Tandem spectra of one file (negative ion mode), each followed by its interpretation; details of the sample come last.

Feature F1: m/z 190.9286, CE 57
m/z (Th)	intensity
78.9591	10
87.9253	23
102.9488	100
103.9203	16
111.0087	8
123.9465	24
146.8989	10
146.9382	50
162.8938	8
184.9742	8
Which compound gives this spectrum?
Likely inorganic or metal-containing ion. Confidence 0.80. It comes off at 591 s.

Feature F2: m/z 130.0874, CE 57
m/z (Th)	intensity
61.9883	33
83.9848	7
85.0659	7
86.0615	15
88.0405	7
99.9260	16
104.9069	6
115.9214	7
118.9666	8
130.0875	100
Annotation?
The ion is C6H12NO2-. The spectrum may be mixed. It comes off at 682 s.

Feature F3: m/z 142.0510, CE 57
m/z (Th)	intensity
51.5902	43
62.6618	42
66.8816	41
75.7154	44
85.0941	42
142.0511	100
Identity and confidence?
Best ion formula, uncertain: C6H8NO3-. A better scan would help confirm this. Some main peaks are unassigned, so the spectrum may be mixed. It comes off at 629 s.

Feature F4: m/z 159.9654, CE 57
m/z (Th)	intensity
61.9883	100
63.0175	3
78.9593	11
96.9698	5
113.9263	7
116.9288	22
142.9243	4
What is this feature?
Likely salt cluster ion: H3NO7P-. Confidence 0.97. It comes off at 585 s.

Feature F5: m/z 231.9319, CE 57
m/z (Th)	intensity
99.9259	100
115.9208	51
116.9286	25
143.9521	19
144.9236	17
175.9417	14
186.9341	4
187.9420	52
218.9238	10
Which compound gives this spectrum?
Likely inorganic or metal-containing ion. Confidence 0.80. It comes off at 572 s.

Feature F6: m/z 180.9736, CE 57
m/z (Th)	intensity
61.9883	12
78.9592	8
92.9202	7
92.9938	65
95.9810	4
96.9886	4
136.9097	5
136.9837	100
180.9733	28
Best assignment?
Likely inorganic or metal-containing ion. Confidence 0.80. It comes off at 705 s.

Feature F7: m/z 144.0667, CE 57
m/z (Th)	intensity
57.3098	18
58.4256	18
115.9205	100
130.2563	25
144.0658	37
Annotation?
The ion is C6H10NO3-. A better scan would help confirm this. Some main peaks are unassigned, so the spectrum may be mixed. It comes off at 657 s.

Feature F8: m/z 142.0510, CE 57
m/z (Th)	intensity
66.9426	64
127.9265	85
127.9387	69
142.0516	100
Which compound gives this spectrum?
Best ion formula, uncertain: C6H8NO3-. Some main peaks are unassigned, so the spectrum may be mixed. It comes off at 716 s.

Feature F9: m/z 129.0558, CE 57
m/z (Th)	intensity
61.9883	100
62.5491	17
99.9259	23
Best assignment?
Best ion formula, uncertain: C6H9O3-. Some main peaks are unassigned, so the spectrum may be mixed. It comes off at 721 s.

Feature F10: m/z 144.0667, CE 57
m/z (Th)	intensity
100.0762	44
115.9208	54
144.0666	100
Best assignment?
Best ion formula, uncertain: C6H10NO3-. It comes off at 720 s.

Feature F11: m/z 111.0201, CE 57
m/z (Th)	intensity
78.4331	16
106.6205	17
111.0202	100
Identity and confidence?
The ion is C4H3N2O2-. A better scan would help confirm this. It comes off at 696 s.

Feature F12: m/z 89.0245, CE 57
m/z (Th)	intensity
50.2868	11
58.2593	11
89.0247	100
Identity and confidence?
Best ion formula, uncertain: C3H5O3-. A better scan would help confirm this. It comes off at 581 s.

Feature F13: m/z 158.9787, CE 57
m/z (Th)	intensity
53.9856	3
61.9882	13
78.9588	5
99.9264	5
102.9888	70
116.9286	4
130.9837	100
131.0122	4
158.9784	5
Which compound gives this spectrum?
Likely magnesium adduct ion: MgC3H3O6-. Confidence 0.68. It comes off at 608 s.

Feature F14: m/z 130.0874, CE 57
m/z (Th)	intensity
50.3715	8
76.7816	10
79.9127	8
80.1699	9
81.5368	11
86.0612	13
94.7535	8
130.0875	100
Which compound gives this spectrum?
The ion is C6H12NO2-. A better scan would help confirm this. It comes off at 600 s.

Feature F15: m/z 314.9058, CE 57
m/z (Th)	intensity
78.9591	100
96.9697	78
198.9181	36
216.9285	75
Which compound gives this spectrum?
Likely inorganic or metal-containing ion. Confidence 0.80. It comes off at 564 s.

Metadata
Organism listed for the study: Eggerthella lenta
Mass spectrometer: Thermo Q Exactive HF hybrid Orbitrap
This injection: chromatography: HILIC; ACQUITY UPLC BEH Amide (150 x 2.1mm,1.7um); strain: c; arg group: HR; time point: TP4; time: 56; material: Bacterial culture supernatant
Dataset: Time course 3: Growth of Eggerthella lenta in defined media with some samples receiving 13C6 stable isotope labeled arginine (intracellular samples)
